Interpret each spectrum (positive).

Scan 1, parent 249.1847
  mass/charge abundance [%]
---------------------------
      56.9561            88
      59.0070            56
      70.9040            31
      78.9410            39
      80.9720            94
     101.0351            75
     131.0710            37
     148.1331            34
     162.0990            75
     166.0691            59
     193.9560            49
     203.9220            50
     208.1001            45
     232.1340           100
Unassigned. It comes off at 3125 s.

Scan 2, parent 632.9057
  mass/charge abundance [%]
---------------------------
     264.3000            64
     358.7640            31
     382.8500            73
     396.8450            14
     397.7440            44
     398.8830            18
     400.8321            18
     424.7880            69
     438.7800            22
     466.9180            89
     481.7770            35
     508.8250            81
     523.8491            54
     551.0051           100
Reads as inorganic or metal-containing ion. It comes off at 3125 s.

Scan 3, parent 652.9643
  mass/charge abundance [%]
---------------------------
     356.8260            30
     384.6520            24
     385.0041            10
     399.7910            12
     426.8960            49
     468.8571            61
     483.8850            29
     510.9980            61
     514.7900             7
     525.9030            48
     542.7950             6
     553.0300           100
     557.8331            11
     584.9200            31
Reads as inorganic or metal-containing ion. It comes off at 3125 s.

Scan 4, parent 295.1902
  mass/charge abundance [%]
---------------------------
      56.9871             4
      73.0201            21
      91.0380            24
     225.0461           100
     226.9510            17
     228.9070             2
Ion formula probably C17H27O4+. Some main peaks are unassigned, so the spectrum may be mixed. It comes off at 3125 s.

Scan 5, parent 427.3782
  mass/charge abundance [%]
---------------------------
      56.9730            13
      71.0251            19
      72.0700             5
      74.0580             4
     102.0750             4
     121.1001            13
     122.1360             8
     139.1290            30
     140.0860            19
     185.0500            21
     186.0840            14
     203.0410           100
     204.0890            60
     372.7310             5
Ion formula probably C26H51O4+. This scan alone may not settle the call. Some main peaks are unassigned, so the spectrum may be mixed. It comes off at 3125 s.

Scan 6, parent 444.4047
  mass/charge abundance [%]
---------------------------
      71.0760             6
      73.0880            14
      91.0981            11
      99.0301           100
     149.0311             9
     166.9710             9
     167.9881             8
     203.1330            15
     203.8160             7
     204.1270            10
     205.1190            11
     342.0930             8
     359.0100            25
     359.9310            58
Ion formula probably C26H54NO4+. Some main peaks are unassigned, so the spectrum may be mixed. It comes off at 3125 s.

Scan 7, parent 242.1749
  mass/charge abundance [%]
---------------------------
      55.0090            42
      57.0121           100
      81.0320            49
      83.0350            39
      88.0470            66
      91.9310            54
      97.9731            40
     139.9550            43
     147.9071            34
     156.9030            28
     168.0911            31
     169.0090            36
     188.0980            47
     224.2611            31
Ion formula probably C13H24NO3+. Some main peaks are unassigned, so the spectrum may be mixed. It comes off at 3125 s.

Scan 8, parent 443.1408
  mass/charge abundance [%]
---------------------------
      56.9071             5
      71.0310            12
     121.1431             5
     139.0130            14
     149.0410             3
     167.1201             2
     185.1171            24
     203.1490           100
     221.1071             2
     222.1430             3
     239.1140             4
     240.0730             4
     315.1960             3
Tentative formulas, best first: C17H23N4O10+ 0.44. It comes off at 3125 s.

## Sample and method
Organism or sample type: Homo sapiens
MS platform: Orbitrap Eclipse
Sample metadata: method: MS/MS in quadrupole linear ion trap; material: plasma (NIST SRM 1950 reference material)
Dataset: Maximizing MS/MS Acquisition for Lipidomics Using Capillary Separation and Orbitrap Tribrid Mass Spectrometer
